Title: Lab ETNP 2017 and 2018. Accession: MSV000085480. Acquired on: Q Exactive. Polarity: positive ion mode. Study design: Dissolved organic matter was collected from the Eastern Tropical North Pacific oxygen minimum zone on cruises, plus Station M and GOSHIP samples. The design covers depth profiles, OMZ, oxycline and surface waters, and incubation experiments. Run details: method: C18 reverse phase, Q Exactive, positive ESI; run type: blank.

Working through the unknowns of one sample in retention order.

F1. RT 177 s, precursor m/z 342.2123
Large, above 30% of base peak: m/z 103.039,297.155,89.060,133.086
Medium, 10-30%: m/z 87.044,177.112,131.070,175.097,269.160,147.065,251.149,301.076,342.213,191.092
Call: [M+NH4]+ of C14H28O8; a weak lead is CCOC(=O)COCCOCCOCCOCCOCCO or something close to it.
Chance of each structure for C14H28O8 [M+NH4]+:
CCOC(=O)COCCOCCOCCOCCOCCO (42%)
not listed (58%)
Fragment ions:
342.213 precursor
297.155 C12H25O8+
269.160 C11H25O7+
251.149 C11H23O6+
177.112 C8H17O4+
175.097 C8H15O4+
147.065 C6H11O4+
133.086 C6H13O3+
131.070 C6H11O3+
103.039 C4H7O3+
89.060 C4H9O2+
87.044 C4H7O2+

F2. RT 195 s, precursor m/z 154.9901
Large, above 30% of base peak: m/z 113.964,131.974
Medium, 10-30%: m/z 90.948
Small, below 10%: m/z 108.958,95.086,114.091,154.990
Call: Probably not a sample metabolite as such: iron adduct ion, FeC4H7N2O+.

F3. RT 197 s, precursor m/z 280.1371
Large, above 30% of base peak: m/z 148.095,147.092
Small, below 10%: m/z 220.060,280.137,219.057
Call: Ion formula probably C14H19N2O4+. What was isolated is the M+1 isotope of that ion.

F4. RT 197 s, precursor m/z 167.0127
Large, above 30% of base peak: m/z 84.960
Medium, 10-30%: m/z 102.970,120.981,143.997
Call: Likely inorganic or metal-containing ion.

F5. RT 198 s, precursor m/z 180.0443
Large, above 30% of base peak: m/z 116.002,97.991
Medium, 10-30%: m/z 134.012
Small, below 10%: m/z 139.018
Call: Probably not a sample metabolite as such: calcium adduct ion, CaC6H10N3O+.

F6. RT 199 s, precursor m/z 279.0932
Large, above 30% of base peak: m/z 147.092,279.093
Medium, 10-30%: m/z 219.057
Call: Ion formula probably C18H16OP+. This scan alone may not settle the call. Much of the strong signal is not assigned to this ion.

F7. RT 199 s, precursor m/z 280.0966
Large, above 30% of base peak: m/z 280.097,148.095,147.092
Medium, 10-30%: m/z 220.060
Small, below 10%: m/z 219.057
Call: Ion formula probably C18H16OP+. What was isolated is the M+1 isotope of that ion.

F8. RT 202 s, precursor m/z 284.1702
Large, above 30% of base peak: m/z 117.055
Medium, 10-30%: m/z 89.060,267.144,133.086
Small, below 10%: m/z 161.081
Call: [M+NH4]+ of C11H22O7; best candidate, uncertain: COC(=O)COCCOCCOCCOCCO. Likely class: Carboxylic acids and derivatives.
Chance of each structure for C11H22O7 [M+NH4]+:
COC(=O)COCCOCCOCCOCCO (69%)
not listed (31%)
Fragment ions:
267.144 C11H23O7+
133.086 C6H13O3+
117.055 C5H9O3+
89.060 C4H9O2+

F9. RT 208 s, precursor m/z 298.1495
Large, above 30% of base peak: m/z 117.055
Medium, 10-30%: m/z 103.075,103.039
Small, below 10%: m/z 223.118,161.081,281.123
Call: [M+NH4]+ of C11H20O8; best candidate, uncertain: COC(=O)COCCOCCOCCOCC(=O)O. Likely class: Carboxylic acids and derivatives.
Chance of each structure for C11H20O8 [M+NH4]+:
COC(=O)COCCOCCOCCOCC(=O)O (57%)
not listed (43%)
Fragment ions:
281.123 C11H21O8+
223.118 C9H19O6+
161.081 C7H13O4+
117.055 C5H9O3+
103.075 C5H11O2+
103.039 C4H7O3+

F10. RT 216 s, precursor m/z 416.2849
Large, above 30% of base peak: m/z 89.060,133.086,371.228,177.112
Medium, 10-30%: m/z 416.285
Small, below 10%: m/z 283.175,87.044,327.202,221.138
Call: Ion C18H42NO9+, likely [M+NH4]+ of C18H38O9; structure open. Likely class: Organooxygen compounds.
Chance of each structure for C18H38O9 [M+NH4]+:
3,6,9,12,15,18,21,24-octaoxahexacosan-1-ol, CCOCCOCCOCCOCCOCCOCCOCCOCCO (41%)
not listed (59%)
Fragment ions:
416.285 precursor
371.228 C16H35O9+
327.202 C14H31O8+
283.175 C12H27O7+
221.138 C10H21O5+
177.112 C8H17O4+
133.086 C6H13O3+
89.060 C4H9O2+
87.044 C4H7O2+

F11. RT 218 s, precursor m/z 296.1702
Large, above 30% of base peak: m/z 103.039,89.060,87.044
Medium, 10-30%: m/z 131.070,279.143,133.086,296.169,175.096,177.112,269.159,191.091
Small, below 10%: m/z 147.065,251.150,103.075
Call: [M+NH4]+ of C12H22O7; best candidate, uncertain: 1,4,7,10,13,16-hexaoxacyclooctadecan-2-one, O=C1COCCOCCOCCOCCOCCO1.
Chance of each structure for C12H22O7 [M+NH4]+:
1,4,7,10,13,16-hexaoxacyclooctadecan-2-one, O=C1COCCOCCOCCOCCOCCO1 (66%)
not listed (34%)
Fragment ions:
296.169 precursor
279.143 C12H23O7+
269.159 C11H25O7+
191.091 C8H15O5+
177.112 C8H17O4+
175.096 C8H15O4+
147.065 C6H11O4+
133.086 C6H13O3+
131.070 C6H11O3+
103.075 C5H11O2+
103.039 C4H7O3+
89.060 C4H9O2+
87.044 C4H7O2+

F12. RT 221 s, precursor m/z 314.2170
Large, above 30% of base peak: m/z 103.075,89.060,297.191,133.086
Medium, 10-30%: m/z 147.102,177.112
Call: [M+NH4]+ of C13H28O7, probably hexaethylene glycol monomethyl ether, COCCOCCOCCOCCOCCOCCO. Likely class: Organooxygen compounds.
Chance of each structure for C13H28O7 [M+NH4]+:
hexaethylene glycol monomethyl ether, COCCOCCOCCOCCOCCOCCO (80%)
not listed (20%)
Fragment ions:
297.191 C13H29O7+
147.102 C7H15O3+
133.086 C6H13O3+
103.075 C5H11O2+
89.060 C4H9O2+

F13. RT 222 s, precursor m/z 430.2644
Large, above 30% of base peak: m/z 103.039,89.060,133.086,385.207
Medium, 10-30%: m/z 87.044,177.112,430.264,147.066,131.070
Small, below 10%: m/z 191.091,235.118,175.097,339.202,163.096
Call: [M+NH4]+ of C18H36O10; best candidate, uncertain: CCOC(=O)COCCOCCOCCOCCOCCOCCOCCO. Likely class: Carboxylic acids and derivatives.
Chance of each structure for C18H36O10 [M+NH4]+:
CCOC(=O)COCCOCCOCCOCCOCCOCCOCCO (68%)
COC(=O)CCOCCOCCOCCOCCOCCOCCOCCO (5%)
not listed (27%)
Fragment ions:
430.264 precursor
385.207 C16H33O10+
339.202 C15H31O8+
235.118 C10H19O6+
191.091 C8H15O5+
177.112 C8H17O4+
175.097 C8H15O4+
163.096 C7H15O4+
147.066 C6H11O4+
133.086 C6H13O3+
131.070 C6H11O3+
103.039 C4H7O3+
89.060 C4H9O2+
87.044 C4H7O2+

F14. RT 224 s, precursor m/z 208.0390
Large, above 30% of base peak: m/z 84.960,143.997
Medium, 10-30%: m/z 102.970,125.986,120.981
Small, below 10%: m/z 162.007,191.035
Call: Probably not a sample metabolite as such: calcium adduct ion, CaC7H10N3O2+.

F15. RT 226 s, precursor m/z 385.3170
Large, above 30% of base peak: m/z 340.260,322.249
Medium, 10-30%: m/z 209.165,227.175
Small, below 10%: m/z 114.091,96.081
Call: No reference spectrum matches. Formula candidates: C20H41N4O3+, score 0.81. Top candidate: [M+H]+ of C20H40N4O3. Under C20H41N4O3+: assigned ions: 340.260 C18H34N3O3+, 322.249 C18H32N3O2+, 227.175 C12H23N2O2+, 209.165 C12H21N2O+, 114.091 C6H12NO+, 96.081 C6H10N+. Precursor loses C2H7N to 340.260.
